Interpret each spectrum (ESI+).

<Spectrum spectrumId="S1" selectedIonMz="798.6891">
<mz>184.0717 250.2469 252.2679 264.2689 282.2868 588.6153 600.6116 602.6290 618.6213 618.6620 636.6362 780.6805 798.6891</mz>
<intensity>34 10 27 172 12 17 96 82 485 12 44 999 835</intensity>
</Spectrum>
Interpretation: The ion is C47H92NO8+. RT = 8.2 min

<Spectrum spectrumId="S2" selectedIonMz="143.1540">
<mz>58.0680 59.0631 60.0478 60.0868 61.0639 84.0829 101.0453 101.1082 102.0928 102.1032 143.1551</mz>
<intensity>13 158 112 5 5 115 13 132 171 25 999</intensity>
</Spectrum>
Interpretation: Tentative composition C8H19N2+. The call may need more than this one scan. RT = 8.6 min

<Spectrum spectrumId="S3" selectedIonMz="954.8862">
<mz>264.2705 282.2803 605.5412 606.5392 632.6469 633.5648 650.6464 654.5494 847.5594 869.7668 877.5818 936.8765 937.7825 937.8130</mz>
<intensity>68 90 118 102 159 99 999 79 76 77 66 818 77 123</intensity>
<ann>"C18H34N+" "C18H36NO+" "C38H71NO4+•" "" "" "" "C42H84NO3+" "" "" "" "" "C62H114NO4+ (loss of H2O)" "" ""</ann>
</Spectrum>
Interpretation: Tentative composition C62H116NO5+. RT = 10.4 min.
Chance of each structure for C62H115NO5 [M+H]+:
  CCCCCCCCC=CCCCCCCCC(=O)OCCCCCCCCCCCC=CCC=CCCCCCCCCCC(=O)NC(CO)C(O)C=CCCCCCCCCCCCCC 15%
  CCCCCCCCC=CCCCCCCCCCCCC(=O)OCCCCCC=CC=CCCCCCCCCCCCCC(=O)NC(CO)C(O)C=CCCCCCCCCCCCCC 3%
  other 82%

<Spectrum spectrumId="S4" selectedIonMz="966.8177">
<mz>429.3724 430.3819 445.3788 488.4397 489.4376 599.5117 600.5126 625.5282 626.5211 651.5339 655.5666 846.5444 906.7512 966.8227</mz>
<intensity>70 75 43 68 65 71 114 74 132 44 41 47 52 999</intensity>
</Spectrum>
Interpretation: No formula scored well. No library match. RT = 10.2 min

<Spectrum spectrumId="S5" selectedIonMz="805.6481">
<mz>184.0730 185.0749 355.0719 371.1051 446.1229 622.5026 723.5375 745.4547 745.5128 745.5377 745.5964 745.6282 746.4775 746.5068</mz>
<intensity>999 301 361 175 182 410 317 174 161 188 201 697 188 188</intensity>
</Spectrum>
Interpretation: Likely the lipid PC 36:1 (C44H86NO8P, [M+NH4]+). RT = 8.6 min

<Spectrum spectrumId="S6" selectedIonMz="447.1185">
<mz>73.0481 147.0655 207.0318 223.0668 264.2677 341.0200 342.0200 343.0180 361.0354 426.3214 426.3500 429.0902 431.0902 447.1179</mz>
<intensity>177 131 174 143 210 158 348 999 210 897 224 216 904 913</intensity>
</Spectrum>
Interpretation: Reads as metal adduct ion. RT = 7.7 min

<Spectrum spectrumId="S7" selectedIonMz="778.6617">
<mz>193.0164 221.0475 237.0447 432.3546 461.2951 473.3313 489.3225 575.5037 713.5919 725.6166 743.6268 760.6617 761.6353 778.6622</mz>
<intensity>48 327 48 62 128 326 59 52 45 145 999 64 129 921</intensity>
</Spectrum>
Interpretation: Mass differences fit NH3 to 761.6353, H2O + NH3 to 743.6268. No formula scored well. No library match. RT = 8.9 min

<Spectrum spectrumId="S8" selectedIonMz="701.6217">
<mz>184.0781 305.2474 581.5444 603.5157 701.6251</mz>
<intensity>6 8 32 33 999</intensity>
<ann>"" "" "" "C40H68NaO2+ (loss of C7H14)" "C47H82NaO2+ precursor"</ann>
</Spectrum>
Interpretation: A weak lead: CE 20:1, C47H82O2, [M+Na]+. Another ion of the same compound would help confirm this. RT = 11.1 min

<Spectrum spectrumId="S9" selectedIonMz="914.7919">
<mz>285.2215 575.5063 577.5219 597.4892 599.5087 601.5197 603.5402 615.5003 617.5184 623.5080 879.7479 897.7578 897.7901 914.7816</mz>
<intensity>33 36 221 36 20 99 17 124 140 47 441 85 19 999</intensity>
<ann>"C20H29O+" "C37H67O4+" "C37H69O4+" "C39H65O4+" "C39H67O4+" "C39H69O4+" "" "C39H67O5+" "C39H69O5+" "" "C57H99O6+ (loss of H2O + NH3)" "C57H101O7+ (loss of NH3)" "" "C57H104NO7+ precursor"</ann>
</Spectrum>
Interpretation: Tentative composition C57H104NO7+. RT = 9.4 min

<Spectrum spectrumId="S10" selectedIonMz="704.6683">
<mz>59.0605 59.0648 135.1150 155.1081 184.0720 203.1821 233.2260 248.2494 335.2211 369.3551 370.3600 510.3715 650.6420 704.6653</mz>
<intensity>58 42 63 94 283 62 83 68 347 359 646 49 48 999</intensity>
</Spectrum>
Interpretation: By mass alone: 155.1081 C9H15O2+, 59.0605 C2H7N2+. No formula scored well. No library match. RT = 8.1 min

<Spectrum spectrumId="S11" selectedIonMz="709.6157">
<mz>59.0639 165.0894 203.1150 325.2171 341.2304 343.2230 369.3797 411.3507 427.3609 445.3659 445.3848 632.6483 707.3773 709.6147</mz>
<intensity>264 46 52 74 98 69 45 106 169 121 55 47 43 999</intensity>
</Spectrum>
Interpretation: Tentative composition C47H81O4+. RT = 8.9 min

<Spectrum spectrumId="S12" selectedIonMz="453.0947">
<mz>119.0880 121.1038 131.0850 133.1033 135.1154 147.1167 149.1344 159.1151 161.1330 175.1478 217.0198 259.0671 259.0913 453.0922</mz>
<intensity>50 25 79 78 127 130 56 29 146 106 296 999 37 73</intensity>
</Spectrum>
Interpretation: By mass alone: 161.1330 C12H17+, 147.1167 C11H15+. No formula scored well. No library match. RT = 10.9 min

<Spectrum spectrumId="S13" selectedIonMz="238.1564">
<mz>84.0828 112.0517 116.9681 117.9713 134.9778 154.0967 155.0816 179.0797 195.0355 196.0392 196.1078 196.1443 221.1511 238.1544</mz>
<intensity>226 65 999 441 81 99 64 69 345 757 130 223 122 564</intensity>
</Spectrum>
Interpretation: Mass differences fit C2H2O to 196.1443, C3H6 to 196.1078. No formula scored well. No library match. RT = 13.7 min

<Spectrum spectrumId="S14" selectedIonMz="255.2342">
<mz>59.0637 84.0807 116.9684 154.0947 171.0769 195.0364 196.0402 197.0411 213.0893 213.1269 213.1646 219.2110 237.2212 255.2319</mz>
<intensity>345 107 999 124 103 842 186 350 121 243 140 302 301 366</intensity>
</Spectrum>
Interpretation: No formula scored well. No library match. RT = 13.2 min

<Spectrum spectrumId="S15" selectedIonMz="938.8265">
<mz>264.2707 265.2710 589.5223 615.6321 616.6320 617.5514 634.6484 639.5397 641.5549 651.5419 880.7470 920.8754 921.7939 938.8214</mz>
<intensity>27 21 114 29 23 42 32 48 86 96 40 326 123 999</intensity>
<ann>"C18H34N+" "" "C38H69O4+" "" "" "C40H73O4+" "C42H84NO2+" "C42H71O4+" "C42H73O4+" "C39H73NO6+•" "C56H98NO6+ (loss of C4H10)" "" "C60H105O6+ (loss of NH3)" "C60H108NO6+ precursor"</ann>
</Spectrum>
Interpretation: The ion is C60H108NO6+. Class: Glycerolipids. RT = 10.4 min

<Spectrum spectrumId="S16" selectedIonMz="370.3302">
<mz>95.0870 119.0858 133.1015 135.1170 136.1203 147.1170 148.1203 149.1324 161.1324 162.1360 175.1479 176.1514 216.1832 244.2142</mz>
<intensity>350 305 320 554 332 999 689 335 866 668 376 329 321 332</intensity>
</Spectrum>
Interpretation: By mass alone: 161.1324 C12H17+, 149.1324 C11H17+, 147.1170 C11H15+, 135.1170 C10H15+, 133.1015 C10H13+, 119.0858 C9H11+, 95.0870 C7H11+. No formula scored well. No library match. RT = 10.5 min

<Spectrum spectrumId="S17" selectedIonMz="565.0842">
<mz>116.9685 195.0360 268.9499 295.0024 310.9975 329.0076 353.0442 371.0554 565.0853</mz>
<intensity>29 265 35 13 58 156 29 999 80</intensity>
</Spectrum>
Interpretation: Tentative formulas, best first: C27H22N2O8PS+ (score 0.10, explains 100%). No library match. RT = 13.0 min

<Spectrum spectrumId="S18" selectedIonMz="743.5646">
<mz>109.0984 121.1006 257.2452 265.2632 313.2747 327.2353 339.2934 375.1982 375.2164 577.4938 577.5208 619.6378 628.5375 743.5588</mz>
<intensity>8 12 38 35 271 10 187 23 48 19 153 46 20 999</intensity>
<ann>"" "C9H13+" "" "" "C19H37O3+" "" "" "" "" "" "C37H69O4+" "" "" "C42H80O8P+ precursor"</ann>
</Spectrum>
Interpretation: Tentative composition C42H80O8P+. RT = 7.9 min

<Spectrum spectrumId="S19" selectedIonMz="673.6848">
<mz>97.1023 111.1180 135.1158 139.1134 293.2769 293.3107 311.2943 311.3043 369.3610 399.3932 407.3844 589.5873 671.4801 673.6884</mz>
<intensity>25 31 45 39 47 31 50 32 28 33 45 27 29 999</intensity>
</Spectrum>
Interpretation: By mass alone: 111.1180 C8H15+, 97.1023 C7H13+. No formula scored well. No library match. RT = 11.1 min

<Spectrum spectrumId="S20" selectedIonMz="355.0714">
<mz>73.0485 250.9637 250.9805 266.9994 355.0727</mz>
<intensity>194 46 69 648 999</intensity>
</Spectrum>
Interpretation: Reads as siloxane background ion. RT = 8.4 min

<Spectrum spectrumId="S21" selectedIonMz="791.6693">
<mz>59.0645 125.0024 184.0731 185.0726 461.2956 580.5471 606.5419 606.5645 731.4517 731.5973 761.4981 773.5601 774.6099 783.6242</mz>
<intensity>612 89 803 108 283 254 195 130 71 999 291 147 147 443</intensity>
<ann>"" "" "C5H15NO4P+" "" "" "" "" "C35H77NO4P+" "" "C42H84O7P+ (loss of C2H8N2)" "" "" "" ""</ann>
</Spectrum>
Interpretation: Likely the lipid PC O-36:1 (C44H88NO7P, [M+NH4]+). RT = 9.1 min

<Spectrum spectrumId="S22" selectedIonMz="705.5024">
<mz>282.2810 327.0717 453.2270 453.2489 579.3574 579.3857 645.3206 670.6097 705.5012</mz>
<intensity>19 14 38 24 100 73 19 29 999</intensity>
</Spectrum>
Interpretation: Tentative composition C45H70O4P+. A better scan would help confirm this. RT = 8.9 min

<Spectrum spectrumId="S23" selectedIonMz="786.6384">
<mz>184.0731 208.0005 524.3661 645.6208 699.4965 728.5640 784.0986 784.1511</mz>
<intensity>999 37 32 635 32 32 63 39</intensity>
<ann>"C5H15NO4P+" "" "" "C43H81O3+" "" "" "" ""</ann>
</Spectrum>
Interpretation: Tentative composition C45H89NO7P+. Class: Glycerophospholipids. RT = 8.4 min

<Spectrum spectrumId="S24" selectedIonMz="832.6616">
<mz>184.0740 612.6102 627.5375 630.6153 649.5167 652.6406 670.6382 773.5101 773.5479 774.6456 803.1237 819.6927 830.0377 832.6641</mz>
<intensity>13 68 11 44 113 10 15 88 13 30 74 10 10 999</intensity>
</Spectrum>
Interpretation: Tentative composition C48H91NNaO8+. Another ion of the same compound would help confirm this. RT = 7.7 min

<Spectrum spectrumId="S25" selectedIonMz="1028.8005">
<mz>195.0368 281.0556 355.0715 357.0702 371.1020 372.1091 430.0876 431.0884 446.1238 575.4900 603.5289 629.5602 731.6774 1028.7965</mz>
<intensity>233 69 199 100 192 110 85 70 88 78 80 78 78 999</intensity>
<ann>"" "C12H11NO7+•" "" "" "C19H17NO7+•" "" "" "" "" "C33H67O7+" "" "" "" "C63H107NNaO8+ precursor"</ann>
</Spectrum>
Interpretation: Tentative composition C63H107NNaO8+. Another ion of the same compound would help confirm this. RT = 10.4 min

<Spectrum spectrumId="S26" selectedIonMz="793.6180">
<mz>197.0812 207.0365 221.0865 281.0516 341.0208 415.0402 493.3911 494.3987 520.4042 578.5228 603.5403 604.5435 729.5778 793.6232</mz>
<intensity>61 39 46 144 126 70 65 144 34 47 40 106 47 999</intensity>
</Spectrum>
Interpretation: No formula scored well. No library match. RT = 8.5 min

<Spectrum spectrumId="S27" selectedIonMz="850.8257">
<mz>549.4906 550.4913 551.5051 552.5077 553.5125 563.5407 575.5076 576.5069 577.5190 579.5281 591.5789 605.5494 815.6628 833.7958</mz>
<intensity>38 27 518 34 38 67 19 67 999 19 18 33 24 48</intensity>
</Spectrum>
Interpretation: Tentative composition C54H108NO5+. RT = 11.0 min

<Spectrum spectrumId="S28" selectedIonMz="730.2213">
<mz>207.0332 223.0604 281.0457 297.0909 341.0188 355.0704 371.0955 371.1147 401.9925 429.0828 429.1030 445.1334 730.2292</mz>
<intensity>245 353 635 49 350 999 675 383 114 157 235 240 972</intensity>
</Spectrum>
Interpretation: Reads as siloxane background ion. RT = 9.2 min

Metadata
Organism or sample type: Rattus norvegicus
Material: plasma
Method: QTOF positive mode
Data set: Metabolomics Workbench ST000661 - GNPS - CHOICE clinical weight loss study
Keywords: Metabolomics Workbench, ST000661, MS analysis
